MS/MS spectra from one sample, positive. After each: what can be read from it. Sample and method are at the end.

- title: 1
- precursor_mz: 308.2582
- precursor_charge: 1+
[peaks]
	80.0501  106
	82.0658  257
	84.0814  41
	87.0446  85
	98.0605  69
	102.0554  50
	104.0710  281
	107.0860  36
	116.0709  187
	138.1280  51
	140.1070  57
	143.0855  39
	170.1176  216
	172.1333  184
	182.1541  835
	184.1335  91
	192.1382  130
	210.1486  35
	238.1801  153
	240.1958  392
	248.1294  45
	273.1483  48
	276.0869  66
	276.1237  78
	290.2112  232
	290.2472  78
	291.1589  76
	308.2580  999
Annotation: Composition C19H34NO2+; not identified further. A better scan would help confirm this. RT 421 s.
Peak formulas, by exact mass: 308.2580 = C19H34NO2+ precursor; 192.1382 = C12H18NO+ (loss of C7H16O); 184.1335 = C10H18NO2+ (loss of C9H16); 182.1541 = C11H20NO+ (loss of C8H14O); 172.1333 = C9H18NO2+ (loss of C10H16); 170.1176 = C9H16NO2+ (loss of C10H18); 143.0855 = C11H11+ (loss of C8H23NO2); 140.1070 = C8H14NO+ (loss of C11H20O); 138.1280 = C9H16N+ (loss of C10H18O2); 116.0709 = C5H10NO2+ (loss of C14H24); 107.0860 = C8H11+; 104.0710 = C4H10NO2+; 102.0554 = C4H8NO2+; 98.0605 = C5H8NO+; 87.0446 = C4H7O2+; 84.0814 = C5H10N+; 82.0658 = C5H8N+; 80.0501 = C5H6N+

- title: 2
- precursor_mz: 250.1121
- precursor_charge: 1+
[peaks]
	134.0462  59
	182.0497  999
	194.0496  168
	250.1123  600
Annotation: Tentatively N-(3-methylbut-2-enyl)-2-methylsulfanyl-7H-purin-6-amine, CSc1nc(NCC=C(C)C)c2[nH]cnc2n1 (C11H15N5S, [M+H]+). RT 431 s.
Possible structures for C11H15N5S [M+H]+ (probability): N-(3-methylbut-2-enyl)-2-methylsulfanyl-7H-purin-6-amine, CSc1nc(NCC=C(C)C)c2[nH]cnc2n1: 60%; other: 40%
Peak formulas, by exact mass: 250.1123 = C11H16N5S+ precursor; 194.0496 = C7H8N5S+ (loss of C4H8); 182.0497 = C6H8N5S+ (loss of C5H8); 134.0462 = C5H4N5+ (loss of C6H12S)

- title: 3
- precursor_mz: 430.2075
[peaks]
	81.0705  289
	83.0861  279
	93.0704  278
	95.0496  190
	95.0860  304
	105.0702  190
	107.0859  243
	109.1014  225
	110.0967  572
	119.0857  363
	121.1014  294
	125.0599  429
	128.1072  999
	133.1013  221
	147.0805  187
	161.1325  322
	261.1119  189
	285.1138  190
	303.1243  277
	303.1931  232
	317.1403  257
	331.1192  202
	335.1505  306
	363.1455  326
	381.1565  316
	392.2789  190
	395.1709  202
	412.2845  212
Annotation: Ion formula probably C20H32NO9+. RT 421 s.
Peak formulas, by exact mass: 395.1709 = C20H27O8+ (loss of H2O + NH3); 381.1565 = C19H25O8+ (loss of CH7NO); 363.1455 = C19H23O7+ (loss of CH9NO2); 335.1505 = C18H23O6+ (loss of C2H9NO3); 331.1192 = C18H19O6+ (loss of C2H13NO3); 317.1403 = C18H21O5+ (loss of C2H11NO4); 303.1243 = C17H19O5+ (loss of C3H13NO4); 285.1138 = C17H17O4+ (loss of C3H15NO5); 161.1325 = C12H17+; 147.0805 = C10H11O+; 125.0599 = C7H9O2+; 121.1014 = C9H13+; 119.0857 = C9H11+; 109.1014 = C8H13+; 107.0859 = C8H11+; 105.0702 = C8H9+; 95.0860 = C7H11+; 95.0496 = C6H7O+; 93.0704 = C7H9+; 83.0861 = C6H11+; 81.0705 = C6H9+

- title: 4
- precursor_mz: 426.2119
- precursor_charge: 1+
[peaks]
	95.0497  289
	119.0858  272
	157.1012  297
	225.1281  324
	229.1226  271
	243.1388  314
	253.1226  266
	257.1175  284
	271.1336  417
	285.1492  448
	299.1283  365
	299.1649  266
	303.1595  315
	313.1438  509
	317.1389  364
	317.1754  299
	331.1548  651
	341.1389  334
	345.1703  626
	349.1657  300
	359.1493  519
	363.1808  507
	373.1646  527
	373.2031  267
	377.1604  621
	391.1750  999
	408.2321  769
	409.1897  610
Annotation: Ion C21H32NO8+, likely [M+NH4]+ of C21H28O8; structure open. RT 425 s.
Peak formulas, by exact mass: 377.1604 = C20H25O7+ (loss of CH7NO); 363.1808 = C20H27O6+ (loss of CH5NO2); 349.1657 = C19H25O6+ (loss of C2H7NO2); 345.1703 = C20H25O5+ (loss of CH7NO3); 341.1389 = C20H21O5+ (loss of CH11NO3); 331.1548 = C19H23O5+ (loss of C2H9NO3); 317.1754 = C19H25O4+ (loss of C2H7NO4); 317.1389 = C18H21O5+ (loss of C3H11NO3); 313.1438 = C19H21O4+ (loss of C2H11NO4); 303.1595 = C18H23O4+ (loss of C3H9NO4); 299.1649 = C19H23O3+ (loss of C2H9NO5); 299.1283 = C18H19O4+ (loss of C3H13NO4); 285.1492 = C18H21O3+ (loss of C3H11NO5); 243.1388 = C16H19O2+ (loss of C5H13NO6); 229.1226 = C15H17O2+ (loss of C6H15NO6); 225.1281 = C16H17O+; 157.1012 = C12H13+; 119.0858 = C9H11+; 95.0497 = C6H7O+

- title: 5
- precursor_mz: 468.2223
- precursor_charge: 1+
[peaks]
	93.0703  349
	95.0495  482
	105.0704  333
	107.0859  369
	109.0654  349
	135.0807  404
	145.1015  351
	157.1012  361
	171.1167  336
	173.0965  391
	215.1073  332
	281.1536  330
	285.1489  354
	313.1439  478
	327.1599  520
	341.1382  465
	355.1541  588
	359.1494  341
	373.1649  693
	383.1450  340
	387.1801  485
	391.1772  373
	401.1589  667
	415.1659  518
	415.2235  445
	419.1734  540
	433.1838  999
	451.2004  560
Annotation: Ion C23H34NO9+, likely [M+NH4]+ of C23H30O9; structure open. RT 422 s.
Peak formulas, by exact mass: 391.1772 = C21H27O7+ (loss of C2H7NO2); 359.1494 = C20H23O6+ (loss of C3H11NO3); 327.1599 = C20H23O4+ (loss of C3H11NO5); 285.1489 = C18H21O3+ (loss of C5H13NO6); 215.1073 = C14H15O2+; 173.0965 = C12H13O+; 171.1167 = C13H15+; 157.1012 = C12H13+; 135.0807 = C9H11O+; 109.0654 = C7H9O+; 107.0859 = C8H11+; 105.0704 = C8H9+; 95.0495 = C6H7O+; 93.0703 = C7H9+

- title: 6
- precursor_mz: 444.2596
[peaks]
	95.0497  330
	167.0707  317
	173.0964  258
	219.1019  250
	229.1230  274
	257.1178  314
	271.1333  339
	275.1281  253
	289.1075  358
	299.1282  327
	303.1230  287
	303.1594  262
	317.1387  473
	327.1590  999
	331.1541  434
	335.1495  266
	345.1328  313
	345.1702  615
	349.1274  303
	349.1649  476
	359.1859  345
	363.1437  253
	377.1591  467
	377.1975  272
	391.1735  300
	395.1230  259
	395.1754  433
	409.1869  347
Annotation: Ion C22H38NO8+, likely [M+NH4]+ of C22H34O8; structure open. RT 427 s.

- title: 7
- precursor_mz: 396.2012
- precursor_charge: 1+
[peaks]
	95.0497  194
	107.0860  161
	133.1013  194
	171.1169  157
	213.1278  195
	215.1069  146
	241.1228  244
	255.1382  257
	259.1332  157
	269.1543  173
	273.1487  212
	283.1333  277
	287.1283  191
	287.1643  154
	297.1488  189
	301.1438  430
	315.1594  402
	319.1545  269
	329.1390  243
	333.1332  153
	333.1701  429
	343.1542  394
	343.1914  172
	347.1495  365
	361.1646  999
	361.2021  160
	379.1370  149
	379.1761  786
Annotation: Ion C20H30NO7+, likely [M+NH4]+ of C20H26O7; structure open. RT 423 s.
Peak formulas, by exact mass: 379.1761 = C20H27O7+ (loss of NH3); 347.1495 = C19H23O6+ (loss of CH7NO); 333.1701 = C19H25O5+ (loss of CH5NO2); 329.1390 = C19H21O5+ (loss of CH9NO2); 319.1545 = C18H23O5+ (loss of C2H7NO2); 315.1594 = C19H23O4+ (loss of CH7NO3); 301.1438 = C18H21O4+ (loss of C2H9NO3); 297.1488 = C19H21O3+ (loss of CH9NO4); 287.1283 = C17H19O4+ (loss of C3H11NO3); 283.1333 = C18H19O3+ (loss of C2H11NO4); 273.1487 = C17H21O3+ (loss of C3H9NO4); 269.1543 = C18H21O2+ (loss of C2H9NO5); 259.1332 = C16H19O3+ (loss of C4H11NO4); 255.1382 = C17H19O2+ (loss of C3H11NO5); 215.1069 = C14H15O2+ (loss of C6H15NO5); 213.1278 = C15H17O+ (loss of C5H13NO6); 171.1169 = C13H15+; 107.0860 = C8H11+; 95.0497 = C6H7O+

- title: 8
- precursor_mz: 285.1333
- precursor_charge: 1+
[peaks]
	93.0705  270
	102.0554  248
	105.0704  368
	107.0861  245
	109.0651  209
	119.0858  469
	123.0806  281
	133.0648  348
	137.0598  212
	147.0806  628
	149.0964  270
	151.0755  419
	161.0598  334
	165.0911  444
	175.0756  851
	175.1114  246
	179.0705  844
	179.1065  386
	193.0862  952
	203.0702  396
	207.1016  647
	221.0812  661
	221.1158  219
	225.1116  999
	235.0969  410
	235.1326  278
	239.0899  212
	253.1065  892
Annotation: Ion C14H21O6+, likely [M+H]+ of C14H20O6; structure open. RT 432 s.
Peak formulas, by exact mass: 235.0969 = C13H15O4+ (loss of CH6O2); 221.0812 = C12H13O4+ (loss of C2H8O2); 207.1016 = C12H15O3+ (loss of C2H6O3); 203.0702 = C12H11O3+ (loss of C2H10O3); 193.0862 = C11H13O3+ (loss of C3H8O3); 179.1065 = C11H15O2+ (loss of C3H6O4); 179.0705 = C10H11O3+ (loss of C4H10O3); 175.0756 = C11H11O2+ (loss of C3H10O4); 165.0911 = C10H13O2+ (loss of C4H8O4); 151.0755 = C9H11O2+ (loss of C5H10O4); 149.0964 = C10H13O+ (loss of C4H8O5); 147.0806 = C10H11O+ (loss of C4H10O5); 137.0598 = C8H9O2+ (loss of C6H12O4); 133.0648 = C9H9O+ (loss of C5H12O5); 123.0806 = C8H11O+ (loss of C6H10O5); 119.0858 = C9H11+ (loss of C5H10O6); 109.0651 = C7H9O+ (loss of C7H12O5); 107.0861 = C8H11+ (loss of C6H10O6); 105.0704 = C8H9+ (loss of C6H12O6); 93.0705 = C7H9+ (loss of C7H12O6)

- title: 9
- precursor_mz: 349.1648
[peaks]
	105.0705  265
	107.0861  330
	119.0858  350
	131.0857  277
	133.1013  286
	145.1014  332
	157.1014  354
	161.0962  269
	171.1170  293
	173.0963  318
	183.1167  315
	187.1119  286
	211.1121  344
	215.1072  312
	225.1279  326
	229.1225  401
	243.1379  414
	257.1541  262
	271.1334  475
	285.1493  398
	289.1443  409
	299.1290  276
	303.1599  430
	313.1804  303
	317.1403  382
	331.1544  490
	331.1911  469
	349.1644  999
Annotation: Ion C19H25O6+, likely [M+H]+ of C19H24O6; structure open. RT 438 s.
Peak formulas, by exact mass: 349.1644 = C19H25O6+ precursor; 331.1544 = C19H23O5+ (loss of H2O); 317.1403 = C18H21O5+ (loss of CH4O); 303.1599 = C18H23O4+ (loss of CH2O2); 299.1290 = C18H19O4+ (loss of CH6O2); 289.1443 = C17H21O4+ (loss of C2H4O2); 285.1493 = C18H21O3+ (loss of CH2O2 + H2O); 271.1334 = C17H19O3+ (loss of C2H6O3); 257.1541 = C17H21O2+ (loss of C2H4O4); 229.1225 = C15H17O2+ (loss of C4H8O4); 225.1279 = C16H17O+ (loss of C3H8O5); 215.1072 = C14H15O2+ (loss of C5H10O4); 211.1121 = C15H15O+ (loss of C4H10O5); 187.1119 = C13H15O+ (loss of C6H10O5); 183.1167 = C14H15+ (loss of C5H10O6); 173.0963 = C12H13O+ (loss of C7H12O5); 171.1170 = C13H15+ (loss of C6H10O6); 161.0962 = C11H13O+ (loss of C8H12O5); 157.1014 = C12H13+ (loss of C7H12O6); 131.0857 = C10H11+; 119.0858 = C9H11+; 107.0861 = C8H11+; 105.0705 = C8H9+

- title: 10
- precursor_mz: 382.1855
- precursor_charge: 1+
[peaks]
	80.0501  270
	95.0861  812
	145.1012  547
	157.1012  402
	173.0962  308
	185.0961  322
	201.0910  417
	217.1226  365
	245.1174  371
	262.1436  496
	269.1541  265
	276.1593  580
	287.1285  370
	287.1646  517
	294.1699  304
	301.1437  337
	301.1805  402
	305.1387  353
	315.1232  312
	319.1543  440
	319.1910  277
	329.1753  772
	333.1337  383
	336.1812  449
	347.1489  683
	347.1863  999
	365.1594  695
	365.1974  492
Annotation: Composition C19H28NO7+; not identified further. RT 425 s.
Peak formulas, by exact mass: 336.1812 = C18H26NO5+ (loss of CH2O2); 333.1337 = C18H21O6+ (loss of CH7NO); 315.1232 = C18H19O5+ (loss of CH9NO2); 305.1387 = C17H21O5+ (loss of C2H7NO2); 301.1437 = C18H21O4+ (loss of CH7NO3); 287.1646 = C18H23O3+ (loss of CH5NO4); 287.1285 = C17H19O4+ (loss of C2H9NO3); 269.1541 = C18H21O2+ (loss of CH7NO5); 245.1174 = C15H17O3+ (loss of C4H11NO4); 217.1226 = C14H17O2+ (loss of C5H11NO5); 201.0910 = C13H13O2+ (loss of C6H15NO5); 185.0961 = C13H13O+ (loss of C6H15NO6); 173.0962 = C12H13O+; 157.1012 = C12H13+; 95.0861 = C7H11+

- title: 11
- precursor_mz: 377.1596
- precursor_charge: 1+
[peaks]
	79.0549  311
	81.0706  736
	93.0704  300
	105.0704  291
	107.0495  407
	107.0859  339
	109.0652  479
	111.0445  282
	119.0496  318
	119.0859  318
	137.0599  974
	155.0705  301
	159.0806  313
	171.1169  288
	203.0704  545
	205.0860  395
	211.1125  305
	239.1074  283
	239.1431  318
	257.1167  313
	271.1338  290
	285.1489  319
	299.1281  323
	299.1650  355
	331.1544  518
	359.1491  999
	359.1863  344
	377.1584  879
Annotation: Mass differences fit CH2O2 to 331.1544. Low-mass fragments fit 155.0705 C8H11O3+, 119.0859 C9H11+, 111.0445 C6H7O2+, 109.0652 C7H9O+, 107.0859 C8H11+, 107.0495 C7H7O+, 105.0704 C8H9+, 93.0704 C7H9+, 81.0706 C6H9+, 79.0549 C6H7+. No formula scored well. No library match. RT 437 s.

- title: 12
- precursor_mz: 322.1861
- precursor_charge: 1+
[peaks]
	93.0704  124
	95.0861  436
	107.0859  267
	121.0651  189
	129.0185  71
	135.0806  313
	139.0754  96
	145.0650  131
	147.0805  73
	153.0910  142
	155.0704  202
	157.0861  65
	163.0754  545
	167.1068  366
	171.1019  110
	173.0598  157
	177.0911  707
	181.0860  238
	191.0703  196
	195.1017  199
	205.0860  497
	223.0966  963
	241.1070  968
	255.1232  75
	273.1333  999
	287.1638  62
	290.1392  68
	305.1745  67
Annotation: Ion C14H28NO7+, likely [M+NH4]+ of C14H24O7; structure open. RT 427 s.
Peak formulas, by exact mass: 255.1232 = C13H19O5+ (loss of CH9NO2); 223.0966 = C12H15O4+ (loss of C2H13NO3); 205.0860 = C12H13O3+ (loss of C2H15NO4); 195.1017 = C11H15O3+ (loss of C3H13NO4); 191.0703 = C11H11O3+ (loss of C3H17NO4); 177.0911 = C11H13O2+ (loss of C3H15NO5); 173.0598 = C11H9O2+ (loss of C3H19NO5); 171.1019 = C9H15O3+ (loss of C5H13NO4); 167.1068 = C10H15O2+ (loss of C4H13NO5); 163.0754 = C10H11O2+ (loss of C4H17NO5); 157.0861 = C8H13O3+ (loss of C6H15NO4); 155.0704 = C8H11O3+ (loss of C6H17NO4); 153.0910 = C9H13O2+ (loss of C5H15NO5); 147.0805 = C10H11O+ (loss of C4H17NO6); 145.0650 = C10H9O+ (loss of C4H19NO6); 139.0754 = C8H11O2+ (loss of C6H17NO5); 135.0806 = C9H11O+ (loss of C5H17NO6); 129.0185 = C5H5O4+ (loss of C9H23NO3); 121.0651 = C8H9O+; 107.0859 = C8H11+; 95.0861 = C7H11+; 93.0704 = C7H9+

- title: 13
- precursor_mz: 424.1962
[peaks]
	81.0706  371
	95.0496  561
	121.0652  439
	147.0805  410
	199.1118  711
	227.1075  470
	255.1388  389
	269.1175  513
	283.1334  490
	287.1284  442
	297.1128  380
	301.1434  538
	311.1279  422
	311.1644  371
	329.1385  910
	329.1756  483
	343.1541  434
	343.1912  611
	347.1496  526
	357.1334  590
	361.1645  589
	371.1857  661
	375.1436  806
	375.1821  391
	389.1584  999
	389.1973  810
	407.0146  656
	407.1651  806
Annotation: Ion C21H30NO8+, likely [M+NH4]+ of C21H26O8; structure open. RT 436 s.

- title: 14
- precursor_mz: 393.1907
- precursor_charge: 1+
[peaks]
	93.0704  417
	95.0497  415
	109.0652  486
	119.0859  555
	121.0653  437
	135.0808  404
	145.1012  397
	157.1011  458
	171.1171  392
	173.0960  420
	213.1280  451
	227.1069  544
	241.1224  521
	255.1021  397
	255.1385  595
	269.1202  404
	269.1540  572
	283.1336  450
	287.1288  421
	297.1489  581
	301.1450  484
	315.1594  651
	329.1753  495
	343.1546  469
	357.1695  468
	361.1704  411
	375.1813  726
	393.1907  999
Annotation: Ion C21H29O7+, likely [M+H]+ of C21H28O7; structure open. RT 430 s.
Peak formulas, by exact mass: 393.1907 = C21H29O7+ precursor; 375.1813 = C21H27O6+ (loss of H2O); 343.1546 = C20H23O5+ (loss of CH6O2); 329.1753 = C20H25O4+ (loss of CH2O2 + H2O); 301.1450 = C18H21O4+ (loss of C3H8O3); 297.1489 = C19H21O3+ (loss of C2H8O4); 287.1288 = C17H19O4+ (loss of C4H10O3); 283.1336 = C18H19O3+ (loss of C3H10O4); 269.1540 = C18H21O2+ (loss of C3H8O5); 255.1385 = C17H19O2+ (loss of C4H10O5); 241.1224 = C16H17O2+ (loss of C5H12O5); 227.1069 = C15H15O2+ (loss of C6H14O5); 213.1280 = C15H17O+ (loss of C6H12O6); 173.0960 = C12H13O+; 171.1171 = C13H15+; 157.1011 = C12H13+; 135.0808 = C9H11O+; 121.0653 = C8H9O+; 119.0859 = C9H11+; 109.0652 = C7H9O+; 95.0497 = C6H7O+; 93.0704 = C7H9+

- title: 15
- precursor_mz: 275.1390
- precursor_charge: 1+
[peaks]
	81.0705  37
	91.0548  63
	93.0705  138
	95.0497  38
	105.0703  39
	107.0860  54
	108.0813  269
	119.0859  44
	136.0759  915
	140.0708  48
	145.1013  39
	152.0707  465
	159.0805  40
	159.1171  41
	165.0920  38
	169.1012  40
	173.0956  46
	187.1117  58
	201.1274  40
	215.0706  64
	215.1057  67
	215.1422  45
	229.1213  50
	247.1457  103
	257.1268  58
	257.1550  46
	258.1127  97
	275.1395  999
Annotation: Ion C15H19N2O3+, likely [M+H]+ of C15H18N2O3; structure open. RT 427 s.
Peak formulas, by exact mass: 275.1395 = C15H19N2O3+ precursor; 258.1127 = C15H16NO3+ (loss of NH3); 247.1457 = C14H19N2O2+ (loss of CO); 215.0706 = C13H11O3+ (loss of C2H8N2); 201.1274 = C14H17O+ (loss of CH2N2O2); 187.1117 = C13H15O+ (loss of C2H4N2O2); 169.1012 = C13H13+ (loss of C2H6N2O3); 165.0920 = C10H13O2+ (loss of C5H6N2O); 159.1171 = C12H15+ (loss of C3H4N2O3); 159.0805 = C11H11O+ (loss of C4H8N2O2); 152.0707 = C8H10NO2+ (loss of C7H9NO); 140.0708 = C7H10NO2+ (loss of C8H9NO); 136.0759 = C8H10NO+ (loss of C7H9NO2); 119.0859 = C9H11+ (loss of C6H8N2O3); 108.0813 = C7H10N+ (loss of C8H9NO3); 107.0860 = C8H11+ (loss of C7H8N2O3); 105.0703 = C8H9+ (loss of C7H10N2O3); 95.0497 = C6H7O+ (loss of C9H12N2O2); 93.0705 = C7H9+ (loss of C8H10N2O3); 91.0548 = C7H7+ (loss of C8H12N2O3); 81.0705 = C6H9+ (loss of C9H10N2O3)

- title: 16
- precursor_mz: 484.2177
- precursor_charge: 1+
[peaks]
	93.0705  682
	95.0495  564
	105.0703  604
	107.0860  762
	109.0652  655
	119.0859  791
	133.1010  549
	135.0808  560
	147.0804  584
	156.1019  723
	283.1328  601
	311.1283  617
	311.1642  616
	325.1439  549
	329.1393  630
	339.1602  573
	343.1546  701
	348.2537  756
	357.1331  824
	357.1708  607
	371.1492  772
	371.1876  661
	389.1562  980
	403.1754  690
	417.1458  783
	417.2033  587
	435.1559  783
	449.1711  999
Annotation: Composition C23H34NO10+; not identified further. RT 437 s.
Peak formulas, by exact mass: 371.1876 = C22H27O5+ (loss of CH7NO5); 357.1708 = C21H25O5+ (loss of C2H9NO5); 343.1546 = C20H23O5+ (loss of C3H11NO5); 339.1602 = C21H23O4+ (loss of C2H11NO6); 325.1439 = C20H21O4+ (loss of C3H13NO6); 156.1019 = C8H14NO2+; 147.0804 = C10H11O+; 135.0808 = C9H11O+; 119.0859 = C9H11+; 109.0652 = C7H9O+; 107.0860 = C8H11+; 105.0703 = C8H9+; 95.0495 = C6H7O+; 93.0705 = C7H9+

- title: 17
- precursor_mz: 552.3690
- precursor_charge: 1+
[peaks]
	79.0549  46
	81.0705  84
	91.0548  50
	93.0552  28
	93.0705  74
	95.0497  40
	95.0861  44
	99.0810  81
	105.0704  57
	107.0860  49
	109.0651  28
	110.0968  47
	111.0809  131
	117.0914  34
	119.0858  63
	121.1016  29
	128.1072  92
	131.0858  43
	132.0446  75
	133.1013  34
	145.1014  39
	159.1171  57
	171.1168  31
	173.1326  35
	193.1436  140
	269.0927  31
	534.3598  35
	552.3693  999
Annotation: Mass differences fit H2O to 534.3598. Low-mass fragments fit 159.1171 C12H15+, 132.0446 C8H6NO+, 131.0858 C10H11+, 128.1072 C7H14NO+, 121.1016 C9H13+, 119.0858 C9H11+, 117.0914 C6H13O2+, 111.0809 C7H11O+, 110.0968 C7H12N+, 109.0651 C7H9O+, 107.0860 C8H11+, 105.0704 C8H9+, 99.0810 C6H11O+, 95.0861 C7H11+, 95.0497 C6H7O+, 93.0705 C7H9+, 93.0552 C3H9O3+, 91.0548 C7H7+, 81.0705 C6H9+, 79.0549 C6H7+. Possible markers: 91.0548 (benzyl or tropylium). No formula scored well. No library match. RT 431 s.

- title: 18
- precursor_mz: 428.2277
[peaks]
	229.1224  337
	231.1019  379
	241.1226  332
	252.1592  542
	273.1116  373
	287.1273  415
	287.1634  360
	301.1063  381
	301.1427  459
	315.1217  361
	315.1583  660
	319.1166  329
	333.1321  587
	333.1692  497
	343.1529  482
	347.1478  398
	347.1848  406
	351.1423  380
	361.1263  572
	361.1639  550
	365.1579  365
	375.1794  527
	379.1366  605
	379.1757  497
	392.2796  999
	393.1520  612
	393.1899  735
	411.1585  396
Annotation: Ion formula probably C21H34NO8+. This ion alone may not settle the call. RT 421 s.

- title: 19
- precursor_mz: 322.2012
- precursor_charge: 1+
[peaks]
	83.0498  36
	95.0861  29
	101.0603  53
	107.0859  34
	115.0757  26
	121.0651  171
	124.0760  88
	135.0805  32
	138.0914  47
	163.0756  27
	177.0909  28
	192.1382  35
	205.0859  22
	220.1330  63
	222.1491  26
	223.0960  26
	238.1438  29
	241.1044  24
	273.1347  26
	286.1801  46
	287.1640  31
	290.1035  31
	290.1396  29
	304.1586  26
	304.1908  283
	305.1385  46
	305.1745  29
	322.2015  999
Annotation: Composition C18H28NO4+; not identified further. RT 424 s.
Peak formulas, by exact mass: 322.2015 = C18H28NO4+ precursor; 238.1438 = C13H20NO3+ (loss of C5H8O); 222.1491 = C13H20NO2+ (loss of C5H8O2); 205.0859 = C12H13O3+ (loss of C6H15NO); 192.1382 = C12H18NO+ (loss of C6H10O3); 177.0909 = C11H13O2+ (loss of C7H15NO2); 163.0756 = C10H11O2+ (loss of C8H17NO2); 138.0914 = C8H12NO+ (loss of C10H16O3); 135.0805 = C9H11O+ (loss of C9H17NO3); 124.0760 = C7H10NO+ (loss of C11H18O3); 121.0651 = C8H9O+; 115.0757 = C6H11O2+; 107.0859 = C8H11+; 101.0603 = C5H9O2+; 95.0861 = C7H11+; 83.0498 = C5H7O+

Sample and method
Source given for the study: environmental samples
Mass spectrometer: Q Exactive
This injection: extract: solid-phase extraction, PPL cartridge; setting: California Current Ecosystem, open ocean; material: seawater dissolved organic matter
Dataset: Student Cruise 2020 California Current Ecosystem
